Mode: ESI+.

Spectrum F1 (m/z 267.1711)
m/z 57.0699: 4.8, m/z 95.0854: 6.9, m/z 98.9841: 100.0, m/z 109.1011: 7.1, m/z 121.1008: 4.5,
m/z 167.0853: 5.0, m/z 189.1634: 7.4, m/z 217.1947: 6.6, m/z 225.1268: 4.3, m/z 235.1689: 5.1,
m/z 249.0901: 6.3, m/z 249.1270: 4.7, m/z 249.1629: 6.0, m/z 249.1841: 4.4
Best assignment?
Ranked ion formulas (unconfirmed): C12H28O4P+ (52% of fragment height); C14H28KO2+ (57% of fragment height). If right, neutral C12H27O4P, [M+H]+. If C12H28O4P+: assigned ions: 121.1008 C9H13+, 109.1011 C8H13+, 98.9841 H4O4P+, 95.0854 C7H11+, 57.0699 C4H9+. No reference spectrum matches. Observed at 19.0 min.

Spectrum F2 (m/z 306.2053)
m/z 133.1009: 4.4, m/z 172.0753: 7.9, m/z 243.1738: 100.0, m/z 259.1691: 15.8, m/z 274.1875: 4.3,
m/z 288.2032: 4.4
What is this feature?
C18H28NO3+; most likely C18H24O3 as [M+NH4]+. No structure assigned. Estimated probability 0.72. Observed at 19.0 min.
Peaks: m/z 133.1009 C10H13+ (C8H15NO3 lost); m/z 243.1738 C17H23O+ (CH5NO2 lost); m/z 259.1691 C17H23O2+ (CH5NO lost)

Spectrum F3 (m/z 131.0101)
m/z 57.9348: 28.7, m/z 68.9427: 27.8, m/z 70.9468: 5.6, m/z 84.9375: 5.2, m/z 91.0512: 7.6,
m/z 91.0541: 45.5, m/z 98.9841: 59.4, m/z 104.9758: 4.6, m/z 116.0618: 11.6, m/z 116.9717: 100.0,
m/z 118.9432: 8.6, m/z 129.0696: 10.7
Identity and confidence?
Reads as inorganic or metal-containing ion. Estimated probability 0.80. Observed at 19.0 min.

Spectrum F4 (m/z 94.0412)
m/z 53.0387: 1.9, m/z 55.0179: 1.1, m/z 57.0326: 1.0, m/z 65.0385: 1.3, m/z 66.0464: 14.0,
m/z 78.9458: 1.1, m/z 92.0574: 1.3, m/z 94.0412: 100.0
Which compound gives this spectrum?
Precursor loses CO to 66.0464. Low-mass fragments fit 65.0385 C5H5+, 55.0179 C3H3O+, 53.0387 C4H5+. Formula: undetermined. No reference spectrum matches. Observed at 19.0 min.

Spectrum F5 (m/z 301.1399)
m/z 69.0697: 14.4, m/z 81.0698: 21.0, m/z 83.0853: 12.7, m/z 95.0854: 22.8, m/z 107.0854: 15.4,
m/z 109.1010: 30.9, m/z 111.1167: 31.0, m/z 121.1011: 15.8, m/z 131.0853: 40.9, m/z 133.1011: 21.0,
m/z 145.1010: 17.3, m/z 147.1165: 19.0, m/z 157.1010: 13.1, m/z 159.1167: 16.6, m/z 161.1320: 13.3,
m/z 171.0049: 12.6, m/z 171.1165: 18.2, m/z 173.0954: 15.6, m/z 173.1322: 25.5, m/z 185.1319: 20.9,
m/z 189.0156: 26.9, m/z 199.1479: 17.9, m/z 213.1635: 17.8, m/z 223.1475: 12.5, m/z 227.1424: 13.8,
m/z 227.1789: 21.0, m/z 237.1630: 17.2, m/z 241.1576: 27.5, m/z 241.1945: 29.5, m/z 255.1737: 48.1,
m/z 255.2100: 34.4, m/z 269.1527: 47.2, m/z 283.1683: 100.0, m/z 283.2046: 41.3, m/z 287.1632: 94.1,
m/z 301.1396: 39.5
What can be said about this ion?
Tentative composition C16H22NaO4+. Estimated probability 0.59. Observed at 19.1 min.
Peaks: m/z 69.0697 C5H9+; m/z 81.0698 C6H9+; m/z 83.0853 C6H11+; m/z 95.0854 C7H11+; m/z 107.0854 C8H11+ (C8H11NaO4 lost); m/z 109.1010 C8H13+ (C8H9NaO4 lost); m/z 111.1167 C8H15+ (C8H7NaO4 lost); m/z 121.1011 C9H13+ (C7H9NaO4 lost); m/z 131.0853 C10H11+ (C6H11NaO4 lost); m/z 133.1011 C10H13+ (C6H9NaO4 lost); m/z 145.1010 C11H13+ (C5H9NaO4 lost); m/z 147.1165 C11H15+ (C5H7NaO4 lost); m/z 157.1010 C12H13+ (C4H9NaO4 lost); m/z 159.1167 C12H15+ (C4H7NaO4 lost); m/z 161.1320 C12H17+ (C4H5NaO4 lost); m/z 171.1165 C13H15+ (C3H7NaO4 lost); m/z 173.0954 C12H13O+ (C4H9NaO3 lost); m/z 173.1322 C13H17+ (C3H5NaO4 lost); m/z 185.1319 C14H17+ (C2H5NaO4 lost); m/z 189.0156 C8H6NaO4+ (C8H16 lost); m/z 199.1479 C15H19+ (CH3NaO4 lost); m/z 227.1424 C16H19O+ (H3NaO3 lost); m/z 301.1396 C16H22NaO4+ (precursor)

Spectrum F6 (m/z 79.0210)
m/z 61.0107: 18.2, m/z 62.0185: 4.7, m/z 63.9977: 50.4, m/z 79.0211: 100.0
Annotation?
Best structure, with high confidence: Dimethyl sulfoxide, C[S+](C)[O-] (C2H6OS, [M+H]+). Estimated probability 0.90. Observed at 19.0 min.
Peaks: m/z 61.0107 C2H5S+ (H2O lost); m/z 79.0211 C2H7OS+ (precursor)
Chance of each structure for C2H6OS [M+H]+: Dimethyl sulfoxide, C[S+](C)[O-] (0.90); not listed (0.10)

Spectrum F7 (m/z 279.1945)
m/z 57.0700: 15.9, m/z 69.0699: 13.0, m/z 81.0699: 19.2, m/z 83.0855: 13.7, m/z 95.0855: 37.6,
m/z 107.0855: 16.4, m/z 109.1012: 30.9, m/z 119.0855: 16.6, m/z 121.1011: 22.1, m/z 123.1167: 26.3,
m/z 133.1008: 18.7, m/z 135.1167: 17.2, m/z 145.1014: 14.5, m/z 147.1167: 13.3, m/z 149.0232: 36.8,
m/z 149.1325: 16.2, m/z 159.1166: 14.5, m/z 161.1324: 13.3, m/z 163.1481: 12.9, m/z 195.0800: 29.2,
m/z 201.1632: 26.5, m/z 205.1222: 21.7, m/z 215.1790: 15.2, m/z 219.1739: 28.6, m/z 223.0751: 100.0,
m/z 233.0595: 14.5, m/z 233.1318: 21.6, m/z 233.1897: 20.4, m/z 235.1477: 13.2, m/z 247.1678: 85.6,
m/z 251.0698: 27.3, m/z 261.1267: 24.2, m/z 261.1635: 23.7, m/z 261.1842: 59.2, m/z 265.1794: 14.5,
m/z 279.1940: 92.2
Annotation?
Ion formula C17H27O3+; adduct and structure open. Estimated probability 0.93. Observed at 19.0 min.
Peaks: m/z 57.0700 C4H9+; m/z 69.0699 C5H9+; m/z 81.0699 C6H9+ (C11H18O3 lost); m/z 83.0855 C6H11+ (C11H16O3 lost); m/z 95.0855 C7H11+ (C10H16O3 lost); m/z 107.0855 C8H11+ (C9H16O3 lost); m/z 109.1012 C8H13+ (C9H14O3 lost); m/z 119.0855 C9H11+ (C8H16O3 lost); m/z 121.1011 C9H13+ (C8H14O3 lost); m/z 123.1167 C9H15+ (C8H12O3 lost); m/z 133.1008 C10H13+ (C7H14O3 lost); m/z 135.1167 C10H15+ (C7H12O3 lost); m/z 145.1014 C11H13+ (C6H14O3 lost); m/z 147.1167 C11H15+ (C6H12O3 lost); m/z 149.1325 C11H17+ (C6H10O3 lost); m/z 159.1166 C12H15+ (C5H12O3 lost); m/z 161.1324 C12H17+ (C5H10O3 lost); m/z 163.1481 C12H19+ (C5H8O3 lost); m/z 201.1632 C15H21+ (C2H6O3 lost); m/z 205.1222 C13H17O2+ (C4H10O lost); m/z 215.1790 C16H23+ (CH2O2 + H2O lost); m/z 219.1739 C15H23O+ (C2H4O2 lost); m/z 233.1897 C16H25O+ (CH2O2 lost); m/z 247.1678 C16H23O2+ (CH4O lost); m/z 261.1842 C17H25O2+ (H2O lost); m/z 265.1794 C16H25O3+ (CH2 lost); m/z 279.1940 C17H27O3+ (precursor)

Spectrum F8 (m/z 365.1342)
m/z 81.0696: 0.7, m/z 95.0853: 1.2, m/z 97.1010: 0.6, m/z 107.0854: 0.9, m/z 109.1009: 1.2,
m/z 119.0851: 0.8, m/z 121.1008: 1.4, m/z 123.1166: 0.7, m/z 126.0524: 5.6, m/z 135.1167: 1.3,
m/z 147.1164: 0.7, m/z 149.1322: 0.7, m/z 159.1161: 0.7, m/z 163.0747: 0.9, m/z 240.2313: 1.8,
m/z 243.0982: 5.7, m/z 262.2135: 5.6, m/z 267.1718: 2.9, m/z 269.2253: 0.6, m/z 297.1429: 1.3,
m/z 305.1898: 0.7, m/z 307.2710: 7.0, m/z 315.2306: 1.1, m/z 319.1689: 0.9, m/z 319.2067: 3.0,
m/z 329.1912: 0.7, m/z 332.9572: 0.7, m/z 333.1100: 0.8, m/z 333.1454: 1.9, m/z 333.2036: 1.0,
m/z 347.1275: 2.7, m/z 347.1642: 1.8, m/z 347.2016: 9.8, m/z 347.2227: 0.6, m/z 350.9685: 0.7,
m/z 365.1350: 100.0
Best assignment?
Tentative composition C20H22NaO5+. This ion alone may not settle the call. Observed at 18.9 min.

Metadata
Acquired on: Q Exactive HF
Preparation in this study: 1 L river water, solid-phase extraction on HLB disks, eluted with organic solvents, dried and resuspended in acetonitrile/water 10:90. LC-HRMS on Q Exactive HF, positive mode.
Sample metadata: method: LC-HRMS Q Exactive HF, positive mode; material: river surface water; setting: river, Luxembourg monitoring; extract: solid-phase extraction (HLB disk), acetonitrile/water 10:90
Project: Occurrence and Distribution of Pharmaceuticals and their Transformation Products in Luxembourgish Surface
